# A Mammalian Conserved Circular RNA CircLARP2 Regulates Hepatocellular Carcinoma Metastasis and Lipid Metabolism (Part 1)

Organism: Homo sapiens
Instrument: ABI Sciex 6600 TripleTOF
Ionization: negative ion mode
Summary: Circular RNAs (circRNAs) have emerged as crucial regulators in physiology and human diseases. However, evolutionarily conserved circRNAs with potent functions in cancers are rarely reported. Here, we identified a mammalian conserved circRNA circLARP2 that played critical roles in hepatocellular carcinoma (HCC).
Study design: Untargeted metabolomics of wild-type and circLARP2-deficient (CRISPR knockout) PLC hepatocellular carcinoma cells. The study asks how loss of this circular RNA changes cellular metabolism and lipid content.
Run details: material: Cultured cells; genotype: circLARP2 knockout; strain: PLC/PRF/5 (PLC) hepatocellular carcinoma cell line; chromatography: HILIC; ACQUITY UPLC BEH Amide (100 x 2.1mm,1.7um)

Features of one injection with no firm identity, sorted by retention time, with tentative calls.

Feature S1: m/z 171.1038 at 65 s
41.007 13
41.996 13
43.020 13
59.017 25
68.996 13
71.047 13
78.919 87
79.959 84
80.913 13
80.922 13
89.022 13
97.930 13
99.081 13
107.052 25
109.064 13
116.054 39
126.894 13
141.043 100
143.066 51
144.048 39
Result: The ion is C9H15O3-. A better scan would help confirm this. Much of the strong signal is not assigned to this ion. The spectrum may be mixed.

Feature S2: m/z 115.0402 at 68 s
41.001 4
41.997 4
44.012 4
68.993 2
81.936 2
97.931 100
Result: Likely formula C5H8O3 ([M-H]-, ion C5H7O3-). Much of the strong signal is not assigned to this ion.

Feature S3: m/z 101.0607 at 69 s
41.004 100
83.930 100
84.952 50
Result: Tentative composition C5H9O2-. A better scan would help confirm this.

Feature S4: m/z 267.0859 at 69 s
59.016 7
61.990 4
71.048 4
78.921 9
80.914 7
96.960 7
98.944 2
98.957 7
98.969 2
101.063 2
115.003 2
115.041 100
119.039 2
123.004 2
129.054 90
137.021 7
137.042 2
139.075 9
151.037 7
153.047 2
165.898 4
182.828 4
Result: Formula: undetermined. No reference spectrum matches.

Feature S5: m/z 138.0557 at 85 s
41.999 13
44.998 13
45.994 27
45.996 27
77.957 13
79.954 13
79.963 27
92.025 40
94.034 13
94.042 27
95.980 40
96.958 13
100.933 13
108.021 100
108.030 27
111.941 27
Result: Tentative composition C7H8NO2-. Much of the strong signal is not assigned to this ion. The spectrum may be mixed.

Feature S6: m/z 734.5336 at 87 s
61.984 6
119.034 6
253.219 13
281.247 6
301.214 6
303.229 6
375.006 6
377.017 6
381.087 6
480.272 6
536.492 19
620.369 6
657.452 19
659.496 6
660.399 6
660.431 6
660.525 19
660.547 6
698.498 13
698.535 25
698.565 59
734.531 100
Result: Tentative composition C39H77NO9P-.

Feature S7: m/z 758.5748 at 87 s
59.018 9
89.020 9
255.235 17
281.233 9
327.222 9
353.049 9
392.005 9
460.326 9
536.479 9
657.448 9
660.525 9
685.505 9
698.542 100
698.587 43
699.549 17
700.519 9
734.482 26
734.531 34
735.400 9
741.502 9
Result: Tentative composition C42H80NO10-. A better scan would help confirm this. Much of the strong signal is not assigned to this ion. The spectrum may be mixed.

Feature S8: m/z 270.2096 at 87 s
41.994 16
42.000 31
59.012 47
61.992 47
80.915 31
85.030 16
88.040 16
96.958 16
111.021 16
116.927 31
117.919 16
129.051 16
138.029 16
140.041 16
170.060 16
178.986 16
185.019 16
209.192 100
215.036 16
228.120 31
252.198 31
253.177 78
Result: Tentative composition C15H28NO3-. A better scan would help confirm this. Much of the strong signal is not assigned to this ion.

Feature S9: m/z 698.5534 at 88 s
59.012 4
71.014 7 C3H3O2-
89.021 14
101.026 6
113.023 4 C5H5O3-
119.036 11 C4H7O4-
119.045 4
129.056 4 C6H9O3-
149.044 4 C5H9O5-
161.039 4
179.059 8
253.217 20 C16H29O2-
255.233 4 C16H31O2-
279.226 13
279.238 4
281.237 4
281.251 4
287.150 4 C14H23O6-
375.039 6
536.496 53
537.505 4 C38H65O- (loss of C2H11NO7)
698.554 100 C40H76NO8- (precursor)
Result: Tentatively the lipid HexCer 34:1;O2 (C40H77NO8, [M-H]-). A better scan would help confirm this.

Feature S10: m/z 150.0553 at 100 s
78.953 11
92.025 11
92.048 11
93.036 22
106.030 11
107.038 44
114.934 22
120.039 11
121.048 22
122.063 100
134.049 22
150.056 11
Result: Likely formula C8H9NO2 ([M-H]-, ion C8H8NO2-).

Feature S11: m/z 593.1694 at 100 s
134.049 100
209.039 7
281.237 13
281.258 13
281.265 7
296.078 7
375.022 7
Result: [2M-H]- of C11H15N5O3S; a weak lead is 5'-methylthioadenosine, CSCC1OC(n2cnc3c(N)ncnc32)C(O)C1O or something close to it. This ion alone may not settle the call.

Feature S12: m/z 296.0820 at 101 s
61.989 2
92.026 4
92.922 2
107.037 8 C4H3N4- (loss of C7H11NO3S)
129.058 2
134.049 100
253.995 2
Result: Tentatively 5'-methylthioadenosine, CSCC1OC(n2cnc3c(N)ncnc32)C(O)C1O (C11H15N5O3S, [M-H]-).
Chance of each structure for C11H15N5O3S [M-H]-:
- 5'-methylthioadenosine, CSCC1OC(n2cnc3c(N)ncnc32)C(O)C1O: 0.52
- not listed: 0.48

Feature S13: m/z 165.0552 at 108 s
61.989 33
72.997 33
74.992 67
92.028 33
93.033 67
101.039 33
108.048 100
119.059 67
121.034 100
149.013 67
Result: The ion is C9H9O3-. A better scan would help confirm this. Much of the strong signal is not assigned to this ion.

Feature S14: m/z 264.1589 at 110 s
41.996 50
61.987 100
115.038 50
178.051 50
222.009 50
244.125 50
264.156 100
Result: The ion is C13H23NNaO3-. This ion alone may not settle the call. Much of the strong signal is not assigned to this ion.

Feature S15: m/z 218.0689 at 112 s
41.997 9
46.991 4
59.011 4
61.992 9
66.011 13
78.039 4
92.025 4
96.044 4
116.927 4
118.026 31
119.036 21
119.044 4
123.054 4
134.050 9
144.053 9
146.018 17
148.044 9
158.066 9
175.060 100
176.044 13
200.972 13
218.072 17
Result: Tentative composition C9H8N5O2-. Much of the strong signal is not assigned to this ion.

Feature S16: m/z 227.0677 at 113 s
42.000 67 CNO- (loss of C8H11NO4)
42.004 33
59.010 33
68.991 33
94.029 100 C5H4NO- (loss of C4H7NO4)
115.046 33
129.064 33
Result: Tentative composition C9H11N2O5-. The spectrum may be mixed.
Chance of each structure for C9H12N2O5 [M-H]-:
- O=c1[nH]cc(C2CC(O)C(CO)O2)c(=O)[nH]1: 0.20
- not listed: 0.80

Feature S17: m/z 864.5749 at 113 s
116.930 2
119.944 2
168.061 2
255.228 4
281.249 11 C18H33O2-
327.234 13 C22H31O2-
480.293 2
687.519 2
728.557 4
770.558 6
771.576 70
771.627 4
772.572 4
790.551 100
791.539 10
795.565 4
845.473 4
845.509 4
845.562 10
845.591 8
846.605 4
846.617 4
Result: Tentatively the lipid PE 42:6 (C47H82NO8P, [M+HCOO]-).

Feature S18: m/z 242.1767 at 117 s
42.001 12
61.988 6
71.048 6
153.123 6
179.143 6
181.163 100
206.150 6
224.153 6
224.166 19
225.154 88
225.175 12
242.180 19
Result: Tentative composition C13H24NO3-. The call may need more than this one scan.

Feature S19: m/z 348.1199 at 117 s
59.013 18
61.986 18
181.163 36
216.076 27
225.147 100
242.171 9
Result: Tentative composition C16H18N3O6-. A better scan would help confirm this. Much of the strong signal is not assigned to this ion.

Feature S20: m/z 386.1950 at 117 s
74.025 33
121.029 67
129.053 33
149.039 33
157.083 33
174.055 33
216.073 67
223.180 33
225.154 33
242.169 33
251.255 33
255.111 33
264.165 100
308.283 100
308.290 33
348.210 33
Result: Tentative composition C22H28NO5-. A better scan would help confirm this. Much of the strong signal is not assigned to this ion.

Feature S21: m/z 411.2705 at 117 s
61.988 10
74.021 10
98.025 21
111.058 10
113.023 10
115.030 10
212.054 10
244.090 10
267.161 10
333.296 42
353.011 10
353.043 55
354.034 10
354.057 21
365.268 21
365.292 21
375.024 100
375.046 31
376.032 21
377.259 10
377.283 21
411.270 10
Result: Mass differences fit H2S to 377.283. Small ions: 98.025 C4H4NO2-. Formula: undetermined. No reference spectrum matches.

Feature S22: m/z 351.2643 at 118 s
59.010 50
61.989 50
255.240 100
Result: Tentative composition C20H35N2O3-. May be an in-source fragment. Much of the strong signal is not assigned to this ion.
